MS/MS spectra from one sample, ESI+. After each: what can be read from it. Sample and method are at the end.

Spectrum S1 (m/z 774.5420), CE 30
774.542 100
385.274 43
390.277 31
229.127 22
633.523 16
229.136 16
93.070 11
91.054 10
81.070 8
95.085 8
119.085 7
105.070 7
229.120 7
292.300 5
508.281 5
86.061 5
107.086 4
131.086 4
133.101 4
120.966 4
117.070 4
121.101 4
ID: Ion C45H77NO7P+, likely [M+H]+ of C45H76NO7P; structure open. Estimated probability 0.99.
Annotated peaks: 81.070 C6H9+; 91.054 C7H7+; 93.070 C7H9+; 95.085 C7H11+; 105.070 C8H9+; 107.086 C8H11+; 117.070 C9H9+; 119.085 C9H11+; 121.101 C9H13+; 131.086 C10H11+; 133.101 C10H13+; 292.300 C20H38N+; 385.274 C25H37O3+; 390.277 C20H41NO4P+; 508.281 C27H43NO6P+; 633.523 C43H69O3+; 774.542 C45H77NO7P+ (precursor)

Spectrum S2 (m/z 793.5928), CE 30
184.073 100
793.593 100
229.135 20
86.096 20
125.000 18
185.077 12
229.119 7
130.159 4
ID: Probably PC O-38:6, C46H82NO7P, as [M+H]+. The selected precursor is its M+1 isotope peak. Estimated probability 0.83.

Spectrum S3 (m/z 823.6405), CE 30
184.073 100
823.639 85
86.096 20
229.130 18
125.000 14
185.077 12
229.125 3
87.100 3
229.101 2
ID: Probably PC O-40:5, C48H88NO7P, as [M+H]+. The selected precursor is its M+1 isotope peak. Estimated probability 0.82.

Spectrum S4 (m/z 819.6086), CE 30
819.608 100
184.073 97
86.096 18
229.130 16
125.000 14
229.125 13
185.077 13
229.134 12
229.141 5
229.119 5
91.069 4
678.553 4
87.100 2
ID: Probably PC O-40:7, C48H84NO7P, as [M+H]+. The selected precursor is its M+1 isotope peak. Estimated probability 0.84.

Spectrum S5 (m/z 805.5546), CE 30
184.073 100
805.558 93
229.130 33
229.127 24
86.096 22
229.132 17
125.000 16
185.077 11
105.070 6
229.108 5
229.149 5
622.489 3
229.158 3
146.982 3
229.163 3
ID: Probably PC 38:7, C46H78NO8P, as [M+H]+. The selected precursor is its M+1 isotope peak. Estimated probability 0.90.

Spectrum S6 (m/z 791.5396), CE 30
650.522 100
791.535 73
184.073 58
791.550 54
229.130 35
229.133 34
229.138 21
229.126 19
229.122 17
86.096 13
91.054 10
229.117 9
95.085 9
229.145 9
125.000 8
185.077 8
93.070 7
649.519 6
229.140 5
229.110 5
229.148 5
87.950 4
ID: Composition C45H77NO8P+; not identified further. The selected precursor is its M+1 isotope peak.

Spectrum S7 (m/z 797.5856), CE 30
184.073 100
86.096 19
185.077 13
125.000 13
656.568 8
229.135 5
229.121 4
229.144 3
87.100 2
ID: Composition C45H83NO8P+; not identified further. The selected precursor is its M+1 isotope peak. Estimated probability 0.93.

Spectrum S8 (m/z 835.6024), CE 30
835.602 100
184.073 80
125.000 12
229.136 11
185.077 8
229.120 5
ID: Probably PC 40:6, C48H84NO8P, as [M+H]+. The selected precursor is its M+1 isotope peak. Estimated probability 0.89.

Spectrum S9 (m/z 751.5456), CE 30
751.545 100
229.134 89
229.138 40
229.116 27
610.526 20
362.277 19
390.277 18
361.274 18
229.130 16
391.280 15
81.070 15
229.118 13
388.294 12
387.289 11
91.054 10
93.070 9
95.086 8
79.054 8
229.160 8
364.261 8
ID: Probably PE O-38:6, C43H76NO7P, as [M+H]+. The selected precursor is its M+1 isotope peak. Estimated probability 0.90.

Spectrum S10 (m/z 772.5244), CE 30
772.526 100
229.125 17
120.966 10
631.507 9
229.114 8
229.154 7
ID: Best ion formula, uncertain: C43H76NNaO7P+.

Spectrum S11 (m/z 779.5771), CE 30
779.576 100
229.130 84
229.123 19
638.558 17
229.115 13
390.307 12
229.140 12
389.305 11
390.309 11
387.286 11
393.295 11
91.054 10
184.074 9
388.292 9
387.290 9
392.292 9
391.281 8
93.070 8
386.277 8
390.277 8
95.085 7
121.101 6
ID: Best ion formula, uncertain: C45H81NO7P+. Likely class: Glycerophospholipids. The selected precursor is its M+1 isotope peak. Estimated probability 0.87.

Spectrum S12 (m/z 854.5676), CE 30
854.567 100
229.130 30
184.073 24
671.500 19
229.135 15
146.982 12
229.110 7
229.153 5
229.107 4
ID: Probably PC 40:7, C48H82NO8P, as [M+Na]+. This ion alone may not settle the call. Estimated probability 0.89.
Annotated peaks: 146.982 C2H5NaO4P+; 854.567 C48H82NNaO8P+ (precursor)

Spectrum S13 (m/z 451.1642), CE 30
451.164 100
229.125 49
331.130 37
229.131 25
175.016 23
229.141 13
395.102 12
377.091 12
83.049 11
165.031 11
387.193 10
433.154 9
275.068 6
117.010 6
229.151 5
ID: Neutral losses: H2O to 433.154, C4H8 to 395.102. Low-mass fragments fit 83.049 C5H7O+. No confident formula. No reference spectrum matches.

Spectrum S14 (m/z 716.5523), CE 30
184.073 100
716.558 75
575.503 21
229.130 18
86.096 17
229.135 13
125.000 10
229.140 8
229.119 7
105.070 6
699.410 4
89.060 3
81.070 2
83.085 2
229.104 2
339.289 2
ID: Low-mass fragments fit 105.070 C8H9+, 86.096 C5H12N+. No confident formula. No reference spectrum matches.

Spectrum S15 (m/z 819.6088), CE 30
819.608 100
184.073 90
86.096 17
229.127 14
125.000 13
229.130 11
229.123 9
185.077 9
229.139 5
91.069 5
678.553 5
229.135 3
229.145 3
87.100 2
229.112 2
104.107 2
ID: Probably PC O-40:7, C48H84NO7P, as [M+H]+. The selected precursor is its M+1 isotope peak. Estimated probability 0.85.

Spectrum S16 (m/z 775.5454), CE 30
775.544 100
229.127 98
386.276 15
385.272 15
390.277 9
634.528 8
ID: Composition C45H77NO7P+; not identified further. The selected precursor is its M+1 isotope peak.

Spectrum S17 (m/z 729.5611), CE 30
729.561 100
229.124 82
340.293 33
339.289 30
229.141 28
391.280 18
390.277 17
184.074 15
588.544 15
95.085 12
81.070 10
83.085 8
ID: Composition C41H79NO7P+; not identified further. The selected precursor is its M+1 isotope peak.

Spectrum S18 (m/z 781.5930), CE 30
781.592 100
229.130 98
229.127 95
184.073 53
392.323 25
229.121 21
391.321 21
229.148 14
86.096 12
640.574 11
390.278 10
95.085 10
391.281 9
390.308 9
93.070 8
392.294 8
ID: Composition C45H83NO7P+; not identified further. The selected precursor is its M+1 isotope peak. Estimated probability 0.96.

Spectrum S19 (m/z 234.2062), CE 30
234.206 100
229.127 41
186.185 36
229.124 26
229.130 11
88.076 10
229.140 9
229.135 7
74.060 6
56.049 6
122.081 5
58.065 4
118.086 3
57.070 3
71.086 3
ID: Best ion formula, uncertain: C12H28NO3+. This spectrum alone may not be enough to confirm it.

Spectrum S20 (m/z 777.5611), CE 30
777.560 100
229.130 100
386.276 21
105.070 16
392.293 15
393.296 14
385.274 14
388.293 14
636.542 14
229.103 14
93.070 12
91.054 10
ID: Probably PE O-40:7, C45H78NO7P, as [M+H]+. The selected precursor is its M+1 isotope peak. Estimated probability 0.82.

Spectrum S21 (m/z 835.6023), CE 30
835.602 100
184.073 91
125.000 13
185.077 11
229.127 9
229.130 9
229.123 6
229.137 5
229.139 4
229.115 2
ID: Probably PC 40:6, C48H84NO8P, as [M+H]+. The selected precursor is its M+1 isotope peak. Estimated probability 0.89.

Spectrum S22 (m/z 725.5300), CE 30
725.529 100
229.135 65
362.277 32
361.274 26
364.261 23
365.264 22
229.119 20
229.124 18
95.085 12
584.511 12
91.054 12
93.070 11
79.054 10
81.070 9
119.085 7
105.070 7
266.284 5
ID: Probably PE O-36:5, C41H74NO7P, as [M+H]+. The selected precursor is its M+1 isotope peak. Estimated probability 0.82.
